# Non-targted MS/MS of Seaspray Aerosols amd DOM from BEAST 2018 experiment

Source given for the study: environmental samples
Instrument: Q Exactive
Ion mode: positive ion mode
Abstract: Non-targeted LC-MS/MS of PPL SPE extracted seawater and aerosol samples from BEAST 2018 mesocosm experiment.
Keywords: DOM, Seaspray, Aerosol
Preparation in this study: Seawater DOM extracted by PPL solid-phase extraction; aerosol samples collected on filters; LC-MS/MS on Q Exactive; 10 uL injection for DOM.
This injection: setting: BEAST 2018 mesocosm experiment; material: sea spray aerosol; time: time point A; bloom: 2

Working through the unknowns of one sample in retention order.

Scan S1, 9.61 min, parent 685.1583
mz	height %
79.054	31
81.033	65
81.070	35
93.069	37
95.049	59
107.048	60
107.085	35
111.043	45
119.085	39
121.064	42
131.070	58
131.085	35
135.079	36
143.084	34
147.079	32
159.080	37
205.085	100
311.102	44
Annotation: Fragments with one fitting formula: 143.084 C11H11+, 135.079 C9H11O+, 131.085 C10H11+, 131.070 C6H11O3+, 121.064 C8H9O+, 119.085 C9H11+, 111.043 C6H7O2+, 107.085 C8H11+, 107.048 C7H7O+, 95.049 C6H7O+, 93.069 C7H9+, 81.070 C6H9+, 81.033 C5H5O+, 79.054 C6H7+. Candidate ion formulas, none certain: C29H33O19+ (95% of fragment height). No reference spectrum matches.

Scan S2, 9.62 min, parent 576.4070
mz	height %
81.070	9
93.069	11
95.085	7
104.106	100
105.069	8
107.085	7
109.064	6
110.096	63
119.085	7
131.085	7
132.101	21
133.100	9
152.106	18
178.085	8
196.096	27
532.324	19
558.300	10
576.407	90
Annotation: Fragments with one fitting formula: 152.106 C9H14NO+, 133.100 C10H13+, 132.101 C6H14NO2+, 131.085 C10H11+, 119.085 C9H11+, 110.096 C7H12N+, 109.064 C7H9O+, 107.085 C8H11+, 105.069 C8H9+, 104.106 C5H14NO+, 95.085 C7H11+, 93.069 C7H9+, 81.070 C6H9+. Commonly read as 104.106 (choline), though other structures fit. Candidate ion formulas, none certain: C30H58NO9+ (87% of fragment height). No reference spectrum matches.

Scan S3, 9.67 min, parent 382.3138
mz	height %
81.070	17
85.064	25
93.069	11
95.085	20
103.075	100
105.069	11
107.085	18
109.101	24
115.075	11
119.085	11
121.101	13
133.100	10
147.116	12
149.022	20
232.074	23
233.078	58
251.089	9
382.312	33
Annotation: C19H44NO6+; most likely C19H40O6 as [M+NH4]+. No structure assigned. A better scan would help confirm this. Confidence 0.78.
Structure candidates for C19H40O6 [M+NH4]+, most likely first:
  3,6,9,12,15-Pentaoxatetracosan-1-ol, CCCCCCCCCOCCOCCOCCOCCOCCO 26%
  CC(C)CCCCCCOCCOCCOCCOCCOCCO 4%
  CCCCCC(C)CCOCCOCCOCCOCCOCCO 3%
  none of these 67%
Peak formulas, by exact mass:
  81.070 = C6H9+
  85.064 = C5H9O+
  93.069 = C7H9+
  95.085 = C7H11+
  103.075 = C5H11O2+
  105.069 = C8H9+
  107.085 = C8H11+
  109.101 = C8H13+
  115.075 = C6H11O2+
  119.085 = C9H11+
  121.101 = C9H13+
  133.100 = C10H13+
  147.116 = C11H15+
  382.312 = precursor
